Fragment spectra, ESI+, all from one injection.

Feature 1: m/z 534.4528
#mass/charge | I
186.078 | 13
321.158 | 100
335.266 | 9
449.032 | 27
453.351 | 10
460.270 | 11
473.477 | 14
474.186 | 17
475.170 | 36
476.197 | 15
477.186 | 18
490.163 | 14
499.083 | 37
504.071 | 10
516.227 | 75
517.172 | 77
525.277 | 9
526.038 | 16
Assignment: Ion formula probably C33H60NO4+. This scan alone may not settle the call. Some main peaks are unassigned, so the spectrum may be mixed. Eluted at 15.3 min.

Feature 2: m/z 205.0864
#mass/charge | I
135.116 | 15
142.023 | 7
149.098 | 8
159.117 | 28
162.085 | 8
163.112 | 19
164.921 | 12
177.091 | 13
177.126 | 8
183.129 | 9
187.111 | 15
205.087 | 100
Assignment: Losses from the precursor: CO to 177.091. Ion formula probably C12H13O3+. This scan alone may not settle the call. Eluted at 15.3 min.

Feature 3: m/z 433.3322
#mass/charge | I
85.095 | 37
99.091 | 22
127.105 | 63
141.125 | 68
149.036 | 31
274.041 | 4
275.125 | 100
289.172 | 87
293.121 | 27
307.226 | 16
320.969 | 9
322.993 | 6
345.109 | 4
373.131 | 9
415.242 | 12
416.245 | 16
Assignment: Ion formula probably C27H45O4+. This scan alone may not settle the call. Some main peaks are unassigned, so the spectrum may be mixed. Eluted at 15.4 min.

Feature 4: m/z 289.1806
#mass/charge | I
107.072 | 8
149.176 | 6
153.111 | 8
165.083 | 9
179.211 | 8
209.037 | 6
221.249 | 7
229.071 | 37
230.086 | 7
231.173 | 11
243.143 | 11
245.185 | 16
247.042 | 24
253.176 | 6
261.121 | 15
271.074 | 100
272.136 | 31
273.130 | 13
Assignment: Composition C18H25O3+; not identified further. This scan alone may not settle the call. Some main peaks are unassigned, so the spectrum may be mixed. Eluted at 15.5 min.

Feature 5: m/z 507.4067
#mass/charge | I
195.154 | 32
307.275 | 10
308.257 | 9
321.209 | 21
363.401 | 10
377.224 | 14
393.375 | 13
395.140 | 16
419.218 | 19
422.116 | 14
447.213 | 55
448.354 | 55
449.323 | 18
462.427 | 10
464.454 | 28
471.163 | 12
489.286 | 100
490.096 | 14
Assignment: Ion formula probably C30H53N2O4+. The selected precursor is its M+2 isotope peak. Eluted at 15.5 min.

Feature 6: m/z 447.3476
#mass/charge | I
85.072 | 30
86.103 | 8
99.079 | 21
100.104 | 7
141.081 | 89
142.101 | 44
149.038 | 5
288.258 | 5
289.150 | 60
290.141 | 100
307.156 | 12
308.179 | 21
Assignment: Ion formula probably C28H47O4+. This scan alone may not settle the call. Some main peaks are unassigned, so the spectrum may be mixed. Eluted at 15.5 min.

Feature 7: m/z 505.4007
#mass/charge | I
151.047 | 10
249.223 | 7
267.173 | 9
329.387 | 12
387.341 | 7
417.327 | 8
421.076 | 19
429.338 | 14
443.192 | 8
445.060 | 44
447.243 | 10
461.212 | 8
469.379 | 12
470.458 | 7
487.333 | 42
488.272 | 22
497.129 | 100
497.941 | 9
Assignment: Losses from the precursor: 2 H2O to 469.379. Ion formula probably C30H53N2O4+. This scan alone may not settle the call. Some main peaks are unassigned, so the spectrum may be mixed. Eluted at 15.5 min.

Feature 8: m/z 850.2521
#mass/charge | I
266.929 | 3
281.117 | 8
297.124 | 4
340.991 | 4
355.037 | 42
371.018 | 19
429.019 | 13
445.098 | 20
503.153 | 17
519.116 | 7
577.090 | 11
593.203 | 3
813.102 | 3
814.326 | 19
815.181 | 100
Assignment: Reads as siloxane background ion. This scan alone may not settle the call. (p = 0.93). Eluted at 15.6 min.

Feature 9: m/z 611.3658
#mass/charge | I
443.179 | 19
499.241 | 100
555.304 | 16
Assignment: Losses from the precursor: C4H8 to 555.304. Assigned ions: 499.241 C32H36O3P+, 443.179 C28H28O3P+. Ion formula probably C40H52O3P+. Likely class: Benzene and substituted derivatives. (p = 0.66). Eluted at 15.7 min.
Ranked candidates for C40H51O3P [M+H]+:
- CC(C)(C)c1ccc(OP(Oc2ccc(-c3ccccc3)cc2)Oc2ccc(C(C)(C)C)cc2C(C)(C)C)c(C(C)(C)C)c1 (in silico), p=0.10
- not listed, p=0.90

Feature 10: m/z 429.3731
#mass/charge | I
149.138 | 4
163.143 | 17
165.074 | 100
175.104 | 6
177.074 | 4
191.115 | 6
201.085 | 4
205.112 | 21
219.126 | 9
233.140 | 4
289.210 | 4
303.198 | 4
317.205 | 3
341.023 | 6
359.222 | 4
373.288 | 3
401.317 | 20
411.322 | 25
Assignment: Composition C29H49O2+; not identified further. This scan alone may not settle the call. Some main peaks are unassigned, so the spectrum may be mixed. Eluted at 15.7 min.

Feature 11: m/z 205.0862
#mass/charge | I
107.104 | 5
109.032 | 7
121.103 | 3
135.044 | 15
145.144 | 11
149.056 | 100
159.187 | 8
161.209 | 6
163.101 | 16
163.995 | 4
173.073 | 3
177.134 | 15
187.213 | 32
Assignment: Ion formula probably C12H13O3+. This scan alone may not settle the call. Some main peaks are unassigned, so the spectrum may be mixed. Eluted at 15.8 min.

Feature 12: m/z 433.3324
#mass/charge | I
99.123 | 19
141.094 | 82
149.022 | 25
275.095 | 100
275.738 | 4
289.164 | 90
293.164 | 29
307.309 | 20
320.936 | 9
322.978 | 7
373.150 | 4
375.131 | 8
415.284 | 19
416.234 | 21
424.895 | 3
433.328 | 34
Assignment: Ion formula probably C27H45O4+. This scan alone may not settle the call. Some main peaks are unassigned, so the spectrum may be mixed. Eluted at 16.0 min.

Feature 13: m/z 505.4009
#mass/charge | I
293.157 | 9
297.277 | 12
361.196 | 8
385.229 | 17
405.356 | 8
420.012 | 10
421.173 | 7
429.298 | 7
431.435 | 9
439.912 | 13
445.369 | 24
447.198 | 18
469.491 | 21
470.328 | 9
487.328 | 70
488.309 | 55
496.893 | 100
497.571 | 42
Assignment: Ion formula probably C30H53N2O4+. This scan alone may not settle the call. Some main peaks are unassigned, so the spectrum may be mixed. Eluted at 16.0 min.

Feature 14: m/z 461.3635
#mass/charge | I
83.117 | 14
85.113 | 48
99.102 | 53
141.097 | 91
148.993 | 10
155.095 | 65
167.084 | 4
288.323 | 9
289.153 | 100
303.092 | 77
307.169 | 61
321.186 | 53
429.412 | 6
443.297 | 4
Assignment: Composition C29H49O4+; not identified further. This scan alone may not settle the call. Some main peaks are unassigned, so the spectrum may be mixed. Eluted at 16.0 min.

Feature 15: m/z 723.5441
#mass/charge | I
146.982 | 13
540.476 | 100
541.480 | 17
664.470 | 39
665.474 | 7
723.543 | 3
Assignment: Losses from the precursor: C3H9N to 664.470. A weak lead: SM 34:2;O2, C39H77N2O6P, [M+Na]+. (p = 0.54). Eluted at 16.1 min.

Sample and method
Sample origin: Homo sapiens
Mass spectrometer: LTQ Velos ETD
Sample metadata: method: lipidomics LC-MS/MS positive mode; material: cerebrospinal fluid; clinical group: reference population (no known metabolic disease)
Data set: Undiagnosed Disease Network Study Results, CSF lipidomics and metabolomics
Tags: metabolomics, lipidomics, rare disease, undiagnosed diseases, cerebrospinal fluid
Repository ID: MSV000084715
